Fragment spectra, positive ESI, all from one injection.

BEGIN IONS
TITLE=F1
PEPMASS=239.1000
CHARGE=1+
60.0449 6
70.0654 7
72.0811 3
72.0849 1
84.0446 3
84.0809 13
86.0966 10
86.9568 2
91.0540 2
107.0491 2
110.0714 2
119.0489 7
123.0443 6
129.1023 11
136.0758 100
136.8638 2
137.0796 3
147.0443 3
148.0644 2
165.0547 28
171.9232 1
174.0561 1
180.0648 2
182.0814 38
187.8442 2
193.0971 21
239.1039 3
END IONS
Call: Ion formula probably C9H16N2NaO4+. This ion alone may not settle the call. Observed at 27 s.
Assigned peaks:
60.0449 C2H6NO+
70.0654 C4H8N+
84.0809 C5H10N+
86.0966 C5H12N+
119.0489 C8H7O+
123.0443 C7H7O2+
129.1023 C6H13N2O+
136.0758 C8H10NO+
165.0547 C9H9O3+ (H7N2NaO lost)
182.0814 C9H12NO3+ (H4NNaO lost)

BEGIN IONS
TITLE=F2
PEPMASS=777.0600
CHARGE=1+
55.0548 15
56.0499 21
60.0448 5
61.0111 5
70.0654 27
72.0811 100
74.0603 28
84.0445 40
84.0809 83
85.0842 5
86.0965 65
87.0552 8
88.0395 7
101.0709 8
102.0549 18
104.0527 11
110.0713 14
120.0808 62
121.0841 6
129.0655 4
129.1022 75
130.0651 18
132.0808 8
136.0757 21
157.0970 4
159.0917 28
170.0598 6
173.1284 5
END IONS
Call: Small ions: 159.0917 C10H11N2+, 136.0757 C8H10NO+, 132.0808 C9H10N+, 130.0651 C9H8N+, 129.1022 C6H13N2O+, 120.0808 C8H10N+, 110.0713 C5H8N3+, 102.0549 C4H8NO2+, 101.0709 C4H9N2O+, 88.0395 C3H6NO2+, 87.0552 C3H7N2O+, 86.0965 C5H12N+, 84.0809 C5H10N+, 84.0445 C4H6NO+, 74.0603 C3H8NO+, 72.0811 C4H10N+, 70.0654 C4H8N+, 60.0448 C2H6NO+, 56.0499 C3H6N+, 55.0548 C4H7+. Possible markers: 159.0917 (tryptophan immonium), 136.0757 (tyrosine immonium), 130.0651 (indole methylene). No confident formula. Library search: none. Observed at 239 s.

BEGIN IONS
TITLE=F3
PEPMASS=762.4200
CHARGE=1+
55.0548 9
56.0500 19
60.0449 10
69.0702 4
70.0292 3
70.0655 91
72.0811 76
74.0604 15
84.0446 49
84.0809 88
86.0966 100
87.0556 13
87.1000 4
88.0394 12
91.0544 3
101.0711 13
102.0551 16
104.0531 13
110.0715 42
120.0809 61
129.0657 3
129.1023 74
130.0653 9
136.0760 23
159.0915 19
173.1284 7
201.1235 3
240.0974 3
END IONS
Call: Small ions: 159.0915 C10H11N2+, 136.0760 C8H10NO+, 130.0653 C9H8N+, 129.1023 C6H13N2O+, 120.0809 C8H10N+, 110.0715 C5H8N3+, 102.0551 C4H8NO2+, 101.0711 C4H9N2O+, 88.0394 C3H6NO2+, 87.0556 C3H7N2O+, 86.0966 C5H12N+, 84.0809 C5H10N+, 84.0446 C4H6NO+, 74.0604 C3H8NO+, 72.0811 C4H10N+, 70.0655 C4H8N+, 60.0449 C2H6NO+, 56.0500 C3H6N+, 55.0548 C4H7+. Possible markers: 159.0915 (tryptophan immonium), 136.0760 (tyrosine immonium), 120.0809 (phenylalanine immonium). No confident formula. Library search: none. Observed at 240 s.

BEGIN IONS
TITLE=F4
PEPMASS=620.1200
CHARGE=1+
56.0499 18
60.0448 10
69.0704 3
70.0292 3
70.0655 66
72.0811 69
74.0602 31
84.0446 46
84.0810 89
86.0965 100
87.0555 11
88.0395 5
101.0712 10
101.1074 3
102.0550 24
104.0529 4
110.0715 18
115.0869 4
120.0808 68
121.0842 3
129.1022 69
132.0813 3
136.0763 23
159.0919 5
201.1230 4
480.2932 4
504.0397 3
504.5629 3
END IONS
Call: Small ions: 136.0763 C8H10NO+, 129.1022 C6H13N2O+, 120.0808 C8H10N+, 110.0715 C5H8N3+, 102.0550 C4H8NO2+, 101.0712 C4H9N2O+, 88.0395 C3H6NO2+, 87.0555 C3H7N2O+, 86.0965 C5H12N+, 84.0810 C5H10N+, 84.0446 C4H6NO+, 74.0602 C3H8NO+, 72.0811 C4H10N+, 70.0655 C4H8N+, 60.0448 C2H6NO+, 56.0499 C3H6N+. Possible markers: 136.0763 (tyrosine immonium), 120.0808 (phenylalanine immonium), 110.0715 (histidine immonium). Candidate ion formulas, none certain: C22H26N3O18+, score 0.10. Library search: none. Observed at 240 s.

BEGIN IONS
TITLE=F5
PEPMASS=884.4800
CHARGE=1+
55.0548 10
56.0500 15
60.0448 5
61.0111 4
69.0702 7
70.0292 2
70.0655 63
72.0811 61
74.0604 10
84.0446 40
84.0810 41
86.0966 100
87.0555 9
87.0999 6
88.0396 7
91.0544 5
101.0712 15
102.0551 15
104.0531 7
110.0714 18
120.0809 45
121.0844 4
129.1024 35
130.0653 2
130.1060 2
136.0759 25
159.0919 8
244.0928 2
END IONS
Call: Small ions: 159.0919 C10H11N2+, 136.0759 C8H10NO+, 129.1024 C6H13N2O+, 120.0809 C8H10N+, 110.0714 C5H8N3+, 102.0551 C4H8NO2+, 101.0712 C4H9N2O+, 91.0544 C7H7+, 88.0396 C3H6NO2+, 87.0555 C3H7N2O+, 86.0966 C5H12N+, 84.0810 C5H10N+, 84.0446 C4H6NO+, 74.0604 C3H8NO+, 72.0811 C4H10N+, 70.0655 C4H8N+, 69.0702 C5H9+, 56.0500 C3H6N+, 55.0548 C4H7+. Possible markers: 136.0759 (tyrosine immonium), 120.0809 (phenylalanine immonium), 110.0714 (histidine immonium). No confident formula. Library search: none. Observed at 281 s.

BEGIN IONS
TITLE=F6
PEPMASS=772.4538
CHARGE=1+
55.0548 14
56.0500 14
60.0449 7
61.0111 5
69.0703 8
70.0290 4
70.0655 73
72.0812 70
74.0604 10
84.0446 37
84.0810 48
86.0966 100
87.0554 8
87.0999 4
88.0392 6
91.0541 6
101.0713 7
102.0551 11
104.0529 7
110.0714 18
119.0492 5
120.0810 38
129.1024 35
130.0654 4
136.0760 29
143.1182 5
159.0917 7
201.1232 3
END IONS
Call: Small ions: 159.0917 C10H11N2+, 136.0760 C8H10NO+, 129.1024 C6H13N2O+, 120.0810 C8H10N+, 110.0714 C5H8N3+, 102.0551 C4H8NO2+, 101.0713 C4H9N2O+, 91.0541 C7H7+, 88.0392 C3H6NO2+, 87.0554 C3H7N2O+, 86.0966 C5H12N+, 84.0810 C5H10N+, 84.0446 C4H6NO+, 74.0604 C3H8NO+, 72.0812 C4H10N+, 70.0655 C4H8N+, 69.0703 C5H9+, 60.0449 C2H6NO+, 56.0500 C3H6N+, 55.0548 C4H7+. Possible markers: 136.0760 (tyrosine immonium), 120.0810 (phenylalanine immonium), 110.0714 (histidine immonium). No confident formula. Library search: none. Observed at 284 s.

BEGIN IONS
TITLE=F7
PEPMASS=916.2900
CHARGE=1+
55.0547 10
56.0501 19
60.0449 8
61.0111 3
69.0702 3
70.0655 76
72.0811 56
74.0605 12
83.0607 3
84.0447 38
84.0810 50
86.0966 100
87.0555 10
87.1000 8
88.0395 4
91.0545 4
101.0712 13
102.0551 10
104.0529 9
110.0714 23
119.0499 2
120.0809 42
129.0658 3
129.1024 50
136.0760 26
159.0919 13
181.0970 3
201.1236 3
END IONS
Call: Small ions: 159.0919 C10H11N2+, 136.0760 C8H10NO+, 129.1024 C6H13N2O+, 120.0809 C8H10N+, 110.0714 C5H8N3+, 102.0551 C4H8NO2+, 101.0712 C4H9N2O+, 87.0555 C3H7N2O+, 86.0966 C5H12N+, 84.0810 C5H10N+, 84.0447 C4H6NO+, 74.0605 C3H8NO+, 72.0811 C4H10N+, 70.0655 C4H8N+, 60.0449 C2H6NO+, 56.0501 C3H6N+, 55.0547 C4H7+. Possible markers: 136.0760 (tyrosine immonium), 120.0809 (phenylalanine immonium), 110.0714 (histidine immonium). No confident formula. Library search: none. Observed at 296 s.

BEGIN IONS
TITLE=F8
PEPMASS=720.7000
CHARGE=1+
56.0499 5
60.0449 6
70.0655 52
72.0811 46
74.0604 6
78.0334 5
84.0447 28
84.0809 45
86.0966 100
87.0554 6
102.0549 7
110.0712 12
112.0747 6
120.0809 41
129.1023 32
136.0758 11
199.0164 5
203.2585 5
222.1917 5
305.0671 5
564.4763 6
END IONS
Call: Small ions: 136.0758 C8H10NO+, 120.0809 C8H10N+, 86.0966 C5H12N+, 84.0809 C5H10N+, 84.0447 C4H6NO+, 74.0604 C3H8NO+, 72.0811 C4H10N+, 70.0655 C4H8N+, 60.0449 C2H6NO+. Possible markers: 120.0809 (phenylalanine immonium), 86.0966 (leucine or isoleucine immonium), 84.0809 (lysine or pipecolate immonium). Candidate ion formulas, none certain: C50H90NO+, score 0.52. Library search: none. Observed at 339 s.

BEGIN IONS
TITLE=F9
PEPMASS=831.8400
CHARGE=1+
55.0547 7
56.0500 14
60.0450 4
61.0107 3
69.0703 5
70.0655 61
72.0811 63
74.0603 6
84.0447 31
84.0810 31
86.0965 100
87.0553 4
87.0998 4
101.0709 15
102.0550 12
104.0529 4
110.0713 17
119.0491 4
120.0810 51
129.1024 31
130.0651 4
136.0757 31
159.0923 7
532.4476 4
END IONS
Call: Small ions: 159.0923 C10H11N2+, 136.0757 C8H10NO+, 129.1024 C6H13N2O+, 120.0810 C8H10N+, 110.0713 C5H8N3+, 102.0550 C4H8NO2+, 101.0709 C4H9N2O+, 86.0965 C5H12N+, 84.0810 C5H10N+, 84.0447 C4H6NO+, 74.0603 C3H8NO+, 72.0811 C4H10N+, 70.0655 C4H8N+, 69.0703 C5H9+, 56.0500 C3H6N+, 55.0547 C4H7+. Possible markers: 136.0757 (tyrosine immonium), 120.0810 (phenylalanine immonium), 110.0713 (histidine immonium). No confident formula. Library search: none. Observed at 345 s.

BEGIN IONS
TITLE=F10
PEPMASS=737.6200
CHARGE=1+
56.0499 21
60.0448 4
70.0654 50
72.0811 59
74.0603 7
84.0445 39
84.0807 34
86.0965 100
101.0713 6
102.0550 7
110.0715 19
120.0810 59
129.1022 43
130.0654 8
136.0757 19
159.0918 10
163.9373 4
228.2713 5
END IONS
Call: Small ions: 159.0918 C10H11N2+, 136.0757 C8H10NO+, 130.0654 C9H8N+, 129.1022 C6H13N2O+, 120.0810 C8H10N+, 110.0715 C5H8N3+, 102.0550 C4H8NO2+, 101.0713 C4H9N2O+, 86.0965 C5H12N+, 84.0807 C5H10N+, 84.0445 C4H6NO+, 74.0603 C3H8NO+, 72.0811 C4H10N+, 70.0654 C4H8N+, 56.0499 C3H6N+. Possible markers: 136.0757 (tyrosine immonium), 120.0810 (phenylalanine immonium), 110.0715 (histidine immonium). Candidate ion formulas, none certain: C47H81N2O4+, score 0.13. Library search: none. Observed at 346 s.

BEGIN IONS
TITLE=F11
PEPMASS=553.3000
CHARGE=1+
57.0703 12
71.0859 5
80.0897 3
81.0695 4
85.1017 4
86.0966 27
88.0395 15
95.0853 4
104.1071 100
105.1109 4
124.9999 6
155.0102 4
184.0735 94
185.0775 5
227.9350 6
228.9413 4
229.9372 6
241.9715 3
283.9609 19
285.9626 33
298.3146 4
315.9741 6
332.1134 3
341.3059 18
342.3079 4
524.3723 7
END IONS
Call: Small ions: 104.1071 C5H14NO+, 88.0395 C3H6NO2+, 86.0966 C5H12N+, 71.0859 C5H11+, 57.0703 C4H9+. Possible markers: 104.1071 (choline). No confident formula. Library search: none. Observed at 415 s.

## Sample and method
Sample origin: Mus musculus
Acquired on: Q Exactive
This injection: method: reverse phase C18, positive ESI, Q Exactive; extract: methanol-water (1:1); material: duodenum
Title: ABX 3D Mouse Plates 1-16
Repository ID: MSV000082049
